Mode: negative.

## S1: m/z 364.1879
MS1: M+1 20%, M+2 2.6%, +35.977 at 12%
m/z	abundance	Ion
334.1755	999	C17H24N3O4- (CH2O lost)
130.0856	698	C6H12NO2-
198.1252	251
203.0805	214	C11H11N2O2-
290.1880	153
273.1595	146	C16H21N2O2- (C2H5NO3 lost)
335.1805	89
111.0186	59	C4H3N2O2-
143.1176	45	C7H15N2O-
233.0937	31
187.1062	31
171.1130	30
364.1879	28	C18H26N3O5- precursor
131.0906	27
204.0864	24
291.1893	22
164.0709	19
302.1899	18
90.9378	18
346.1762	18
141.1011	17
125.0349	15
160.0749	15
221.0017	14
97.9411	14
261.0157	14
85.8664	13
167.0122	12
Interpretation: [M-H]- of C18H27N3O5; a weak lead is Phe-Ser-Leu, CC(C)CC(NC(=O)C(CO)NC(=O)C(N)Cc1ccccc1)C(=O)O or something close to it. RT = 9.4 min Collision energy 30.
Candidates for C18H27N3O5 [M-H]-, with the chance of each: Phe-Ser-Leu, CC(C)CC(NC(=O)C(CO)NC(=O)C(N)Cc1ccccc1)C(=O)O, p=13% | Phe-Ser-Ile, CCC(C)C(NC(=O)C(CO)NC(=O)C(N)Cc1ccccc1)C(=O)O, p=11% | not listed, p=76%

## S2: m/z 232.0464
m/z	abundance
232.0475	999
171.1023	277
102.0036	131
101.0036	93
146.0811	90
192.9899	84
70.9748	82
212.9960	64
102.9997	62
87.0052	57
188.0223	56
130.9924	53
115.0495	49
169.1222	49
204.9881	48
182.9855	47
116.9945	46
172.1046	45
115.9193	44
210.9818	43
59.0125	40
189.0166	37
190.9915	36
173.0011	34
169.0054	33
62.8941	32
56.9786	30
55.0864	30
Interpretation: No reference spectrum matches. No formula scored well. RT = 9.4 min Collision energy 30.

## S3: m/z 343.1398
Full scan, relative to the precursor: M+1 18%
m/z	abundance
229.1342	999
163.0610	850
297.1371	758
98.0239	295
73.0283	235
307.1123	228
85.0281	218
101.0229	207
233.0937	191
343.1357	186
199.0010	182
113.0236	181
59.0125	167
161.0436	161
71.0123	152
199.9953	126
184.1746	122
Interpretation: Best ion formula, uncertain: C16H23O8-. RT = 9.4 min Collision energy 30.

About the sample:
Species: Homo sapiens
Instrument: Agilent 6545 QTOF
Extract: 80% methanol
Genotype: control (empty vector)
Material: breast cancer cells
Strain: MDA-MB-231
Sample: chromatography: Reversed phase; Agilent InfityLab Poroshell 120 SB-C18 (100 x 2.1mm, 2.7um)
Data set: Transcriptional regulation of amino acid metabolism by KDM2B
